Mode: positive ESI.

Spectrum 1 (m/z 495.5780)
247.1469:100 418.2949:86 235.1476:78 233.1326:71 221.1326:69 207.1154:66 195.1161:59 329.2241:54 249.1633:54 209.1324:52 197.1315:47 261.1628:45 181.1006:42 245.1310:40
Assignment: Unknown. Eluted at 12.7 min.

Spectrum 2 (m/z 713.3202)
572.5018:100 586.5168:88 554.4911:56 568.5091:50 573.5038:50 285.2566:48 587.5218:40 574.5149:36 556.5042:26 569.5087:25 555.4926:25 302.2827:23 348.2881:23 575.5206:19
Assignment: Best ion formula, uncertain: C40H49N4O4S2+. Much of the strong signal is not assigned to this ion. Eluted at 16.3 min.

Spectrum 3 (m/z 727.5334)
586.5164:100 568.5065:50[C38H66NO2+ (loss of C2H10NO5P)] 587.5199:38 285.2566:29[C21H33+] 569.5085:24 588.5231:18 362.3023:17 302.2827:11[C21H36N+] 551.4991:10 550.4963:9 363.3026:8 207.2094:7[C15H27+] 344.2919:7 575.7282:7
Assignment: Ion formula C40H76N2O7P+; adduct and structure open. Class: Organic phosphoric acids and derivatives. Eluted at 13.8 min.

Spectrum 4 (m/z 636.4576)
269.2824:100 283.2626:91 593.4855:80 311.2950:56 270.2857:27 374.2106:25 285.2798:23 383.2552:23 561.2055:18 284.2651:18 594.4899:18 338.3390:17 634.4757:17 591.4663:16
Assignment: Ranked ion formulas (unconfirmed): C33H67NO8P+ (68% of fragment height). Eluted at 18.3 min.

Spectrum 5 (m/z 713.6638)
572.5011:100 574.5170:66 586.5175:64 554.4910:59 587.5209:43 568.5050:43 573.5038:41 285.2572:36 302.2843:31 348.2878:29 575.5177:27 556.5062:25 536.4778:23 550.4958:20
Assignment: Ranked ion formulas (unconfirmed): C44H89O6+ (70% of fragment height). Eluted at 16.0 min.

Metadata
Sample origin: Sorangium cellulosum
Instrument: maXis 4G
Medium: H medium
Method: auto-MS2
Extract: culture extract
Strain: So ce38
Dataset: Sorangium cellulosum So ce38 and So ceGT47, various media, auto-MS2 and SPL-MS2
Tags: myxobacteria, Sorangium cellulosum, SPL-MS2
